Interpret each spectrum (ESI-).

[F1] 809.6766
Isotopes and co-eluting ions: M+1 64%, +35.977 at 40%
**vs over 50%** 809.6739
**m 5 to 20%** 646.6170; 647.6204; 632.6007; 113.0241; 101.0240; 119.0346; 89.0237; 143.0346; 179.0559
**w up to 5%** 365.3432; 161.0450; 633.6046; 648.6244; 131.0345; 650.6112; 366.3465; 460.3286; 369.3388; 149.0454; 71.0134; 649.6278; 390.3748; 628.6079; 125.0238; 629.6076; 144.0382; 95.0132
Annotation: Likely the lipid HexCer 42:2;O2 (C48H91NO8, [M-H]-). What was isolated is the M+1 isotope of that ion. Confidence 0.86. Observed at 798 s.

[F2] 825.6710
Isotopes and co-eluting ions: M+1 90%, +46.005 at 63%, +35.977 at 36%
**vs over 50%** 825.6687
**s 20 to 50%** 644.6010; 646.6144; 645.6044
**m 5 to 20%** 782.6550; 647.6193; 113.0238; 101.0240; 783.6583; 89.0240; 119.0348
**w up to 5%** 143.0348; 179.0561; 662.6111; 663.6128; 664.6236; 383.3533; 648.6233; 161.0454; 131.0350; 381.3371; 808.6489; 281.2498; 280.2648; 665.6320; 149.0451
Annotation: Likely the lipid HexCer 42:2;O3 (C48H91NO9, [M-H]-). What was isolated is the M+1 isotope of that ion. Confidence 0.90. Observed at 799 s.

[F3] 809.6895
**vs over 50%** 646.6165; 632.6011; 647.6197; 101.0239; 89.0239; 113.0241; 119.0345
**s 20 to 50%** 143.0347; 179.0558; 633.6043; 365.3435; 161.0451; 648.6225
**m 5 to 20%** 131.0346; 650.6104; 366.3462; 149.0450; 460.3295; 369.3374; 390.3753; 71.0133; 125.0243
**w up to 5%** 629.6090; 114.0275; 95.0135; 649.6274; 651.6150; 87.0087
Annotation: Unassigned. The spectrum may be mixed. Observed at 801 s.

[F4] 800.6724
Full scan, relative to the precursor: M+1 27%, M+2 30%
**vs over 50%** 800.6645 [C46H90NO9- (precursor)]
**s 20 to 50%** 620.5997 [C40H78NO3-]; 621.6038
**m 5 to 20%** 283.2644 [C18H35O2-]; 619.5889; 89.0239 [C3H5O3-]; 113.0240 [C5H5O3-]; 101.0239 [C4H5O3-]; 119.0346 [C4H7O4-]; 638.6098 [C40H80NO4-]; 477.3446 [C25H49O8-]; 143.0347 [C6H7O4-]; 179.0557 [C6H11O6-]; 622.6069
**w up to 5%** 355.3223 [C22H43O3-]; 357.2804 [C24H37O2-]; 639.6140; 161.0451 [C6H9O5-]; 309.3169 [C21H41O-]; 618.5861 [C40H76NO3-]; 284.2688; 255.2328 [C16H31O2-]; 131.0345 [C5H7O4-]
Annotation: Likely formula C46H91NO9 ([M-H]-, ion C46H90NO9-). This scan alone may not settle the call. Confidence 0.88. Observed at 799 s.

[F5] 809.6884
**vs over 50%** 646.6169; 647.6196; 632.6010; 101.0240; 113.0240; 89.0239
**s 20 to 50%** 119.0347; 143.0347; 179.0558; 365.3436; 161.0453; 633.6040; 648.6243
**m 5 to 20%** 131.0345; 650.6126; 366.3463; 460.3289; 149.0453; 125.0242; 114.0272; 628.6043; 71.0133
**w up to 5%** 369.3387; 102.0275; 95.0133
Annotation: Unknown. The spectrum may be mixed. Observed at 799 s.

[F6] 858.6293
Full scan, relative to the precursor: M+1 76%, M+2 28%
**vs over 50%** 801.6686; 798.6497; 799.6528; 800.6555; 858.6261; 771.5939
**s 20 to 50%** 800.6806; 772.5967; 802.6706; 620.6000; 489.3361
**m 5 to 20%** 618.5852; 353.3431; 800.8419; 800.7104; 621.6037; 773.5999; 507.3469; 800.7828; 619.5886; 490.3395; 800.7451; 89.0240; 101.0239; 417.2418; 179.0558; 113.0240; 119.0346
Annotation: Composition C47H89NO10P-; not identified further. Observed at 800 s.

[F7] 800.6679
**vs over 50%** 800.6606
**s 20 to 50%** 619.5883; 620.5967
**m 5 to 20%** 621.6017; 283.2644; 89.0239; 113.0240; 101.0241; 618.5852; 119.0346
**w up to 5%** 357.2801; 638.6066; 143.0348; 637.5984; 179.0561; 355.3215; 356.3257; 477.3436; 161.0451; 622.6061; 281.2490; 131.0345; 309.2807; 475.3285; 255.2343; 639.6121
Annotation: Neutral losses: C6H12O6 to 620.5967. The spectrum may be mixed. Observed at 797 s.

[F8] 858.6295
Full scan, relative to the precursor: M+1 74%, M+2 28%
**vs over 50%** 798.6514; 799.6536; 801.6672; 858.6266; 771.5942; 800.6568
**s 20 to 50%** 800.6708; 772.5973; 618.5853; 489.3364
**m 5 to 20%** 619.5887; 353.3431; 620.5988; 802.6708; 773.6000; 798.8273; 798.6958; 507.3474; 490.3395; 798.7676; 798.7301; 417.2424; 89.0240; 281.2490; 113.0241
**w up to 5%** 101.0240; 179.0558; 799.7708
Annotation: Composition C47H89NO10P-; not identified further. Observed at 798 s.
